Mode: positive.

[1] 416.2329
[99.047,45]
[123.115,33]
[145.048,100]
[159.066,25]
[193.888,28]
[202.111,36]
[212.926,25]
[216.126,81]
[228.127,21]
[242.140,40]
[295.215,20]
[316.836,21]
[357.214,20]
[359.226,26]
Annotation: Ion formula probably C20H34NO8+. A better scan would help confirm this. Much of the strong signal is not assigned to this ion. tR 3.2 min.

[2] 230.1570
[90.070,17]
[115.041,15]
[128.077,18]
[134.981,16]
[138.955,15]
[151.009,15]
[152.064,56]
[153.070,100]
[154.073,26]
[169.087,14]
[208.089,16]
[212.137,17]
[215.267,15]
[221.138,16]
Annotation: Tentatively pronethalol, CC(C)NCC(O)c1ccc2ccccc2c1 (C15H19NO, [M+H]+). Much of the strong signal is not assigned to this ion. tR 3.3 min.

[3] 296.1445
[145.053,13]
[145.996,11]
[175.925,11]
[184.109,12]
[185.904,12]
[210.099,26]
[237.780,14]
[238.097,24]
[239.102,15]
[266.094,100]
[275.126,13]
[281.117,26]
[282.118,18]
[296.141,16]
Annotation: Ion formula probably C19H22NS+. A better scan would help confirm this. Much of the strong signal is not assigned to this ion. tR 3.3 min.

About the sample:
Mass spectrometer: maXis
Study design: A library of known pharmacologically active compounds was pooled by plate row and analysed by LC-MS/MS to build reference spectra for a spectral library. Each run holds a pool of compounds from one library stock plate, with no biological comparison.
Dose: 10 µM
Extract: methanol
Run type: standard
Title: NIH Pharmacologically Active Library
Repository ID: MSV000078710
